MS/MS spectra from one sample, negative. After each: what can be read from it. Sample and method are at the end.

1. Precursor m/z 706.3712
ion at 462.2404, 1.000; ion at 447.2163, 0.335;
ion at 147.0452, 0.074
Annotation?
Formula candidates: C39H52N3O9-, score 0.19. Energy setting: 27.5.

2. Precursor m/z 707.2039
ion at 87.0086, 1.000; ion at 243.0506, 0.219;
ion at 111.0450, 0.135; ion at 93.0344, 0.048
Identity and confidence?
Formula candidates: C29H39O20-, score 0.89. If right, neutral C29H40O20, [M-H]-. Under C29H39O20-: fragment formulas: 243.0506 C10H11O7-, 111.0450 C6H7O2-, 93.0344 C6H5O-, 87.0086 C3H3O3-. Energy setting: 27.5.

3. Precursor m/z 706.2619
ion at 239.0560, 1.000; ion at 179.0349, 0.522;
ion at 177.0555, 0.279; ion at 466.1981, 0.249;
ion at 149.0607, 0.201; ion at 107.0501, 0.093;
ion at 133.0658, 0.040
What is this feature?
Fragments with one fitting formula: 107.0501 C7H7O-. Formula candidates: C36H40N3O12-, score 0.26. Energy setting: 27.5.

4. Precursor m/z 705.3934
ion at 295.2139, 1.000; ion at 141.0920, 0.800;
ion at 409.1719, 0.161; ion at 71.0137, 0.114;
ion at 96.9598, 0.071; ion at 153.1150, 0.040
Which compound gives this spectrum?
Fragments with one fitting formula: 141.0920 C8H13O2-, 71.0137 C3H3O2-. Energy setting: 27.5.

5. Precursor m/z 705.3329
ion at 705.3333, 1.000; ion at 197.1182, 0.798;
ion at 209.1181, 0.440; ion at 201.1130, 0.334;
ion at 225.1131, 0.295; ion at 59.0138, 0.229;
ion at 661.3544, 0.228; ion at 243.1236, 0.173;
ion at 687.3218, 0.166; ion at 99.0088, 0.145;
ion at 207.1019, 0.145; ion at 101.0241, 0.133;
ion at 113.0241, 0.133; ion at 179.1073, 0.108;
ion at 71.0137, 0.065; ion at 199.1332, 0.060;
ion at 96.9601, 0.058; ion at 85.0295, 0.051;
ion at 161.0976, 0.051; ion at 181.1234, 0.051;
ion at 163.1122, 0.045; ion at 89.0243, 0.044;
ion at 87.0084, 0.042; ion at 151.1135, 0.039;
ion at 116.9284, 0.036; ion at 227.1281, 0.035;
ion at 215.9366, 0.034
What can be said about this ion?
Tentative composition C33H53O16-. Energy setting: 27.5.
Peaks:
- 705.3333: C33H53O16- precursor
- 243.1236: C12H19O5-
- 225.1131: C12H17O4-
- 209.1181: C12H17O3-
- 201.1130: C10H17O4-
- 197.1182: C11H17O3-
- 181.1234: C11H17O2-
- 179.1073: C11H15O2-
- 163.1122: C11H15O-
- 161.0976: C11H13O-
- 151.1135: C10H15O-
- 113.0241: C5H5O3-
- 101.0241: C4H5O3-
- 99.0088: C4H3O3-
- 89.0243: C3H5O3-
- 87.0084: C3H3O3-
- 85.0295: C4H5O2-
- 71.0137: C3H3O2-
- 59.0138: C2H3O2-

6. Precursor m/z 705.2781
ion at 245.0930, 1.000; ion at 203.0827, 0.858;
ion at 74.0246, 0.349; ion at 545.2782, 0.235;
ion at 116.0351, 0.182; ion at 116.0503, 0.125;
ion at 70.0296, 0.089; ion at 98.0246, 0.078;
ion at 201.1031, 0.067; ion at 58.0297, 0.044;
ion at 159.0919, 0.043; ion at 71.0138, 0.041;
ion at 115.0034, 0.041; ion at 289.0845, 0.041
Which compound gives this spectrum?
Fragments with one fitting formula: 116.0503 C8H6N-, 116.0351 C4H6NO3-, 98.0246 C4H4NO2-, 74.0246 C2H4NO2-, 70.0296 C3H4NO-. Possible markers: 74.0246 (glycinate). Formula candidates: C36H41N4O11-, score 0.10. Energy setting: 27.5.

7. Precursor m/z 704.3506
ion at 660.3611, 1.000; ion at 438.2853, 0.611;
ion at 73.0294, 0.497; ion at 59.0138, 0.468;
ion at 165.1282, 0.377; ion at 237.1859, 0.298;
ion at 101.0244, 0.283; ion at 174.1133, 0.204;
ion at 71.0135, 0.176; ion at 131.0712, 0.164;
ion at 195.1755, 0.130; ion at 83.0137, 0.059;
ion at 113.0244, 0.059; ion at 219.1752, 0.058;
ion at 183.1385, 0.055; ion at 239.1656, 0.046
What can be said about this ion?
Precursor loses CO2 to 660.3611. Formula candidates: C33H54NO15-, score 0.85. Under C33H54NO15-: fragment formulas: 660.3611 C32H54NO13-, 438.2853 C24H40NO6-, 239.1656 C14H23O3-, 237.1859 C15H25O2-, 219.1752 C15H23O-, 195.1755 C13H23O-, 183.1385 C11H19O2-, 174.1133 C8H16NO3-, 165.1282 C11H17O-, 131.0712 C6H11O3-, 113.0244 C5H5O3-, 101.0244 C4H5O3-, 83.0137 C4H3O2-, 73.0294 C3H5O2-, 71.0135 C3H3O2-, 59.0138 C2H3O2-. Energy setting: 27.5.

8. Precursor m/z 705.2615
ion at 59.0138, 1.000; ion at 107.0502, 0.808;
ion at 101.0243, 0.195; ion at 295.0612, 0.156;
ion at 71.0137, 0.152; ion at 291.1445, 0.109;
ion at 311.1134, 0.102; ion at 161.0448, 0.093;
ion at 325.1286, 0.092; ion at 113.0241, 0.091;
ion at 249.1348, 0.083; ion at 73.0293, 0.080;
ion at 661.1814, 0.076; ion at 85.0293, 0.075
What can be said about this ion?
Tentative composition C31H45O18-. Energy setting: 27.5.
Peaks:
- 311.1134: C15H19O7-
- 295.0612: C17H11O5-
- 291.1445: C13H23O7-
- 249.1348: C11H21O6-
- 113.0241: C5H5O3-
- 107.0502: C7H7O-
- 101.0243: C4H5O3-
- 85.0293: C4H5O2-
- 73.0293: C3H5O2-
- 71.0137: C3H3O2-
- 59.0138: C2H3O2-

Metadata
Study organism: Selaginella moellendorffii
Acquired on: Q Exactive
Study: Reference metabolome of Selaginella moellendorffii, several tissues, redundant spectra removed
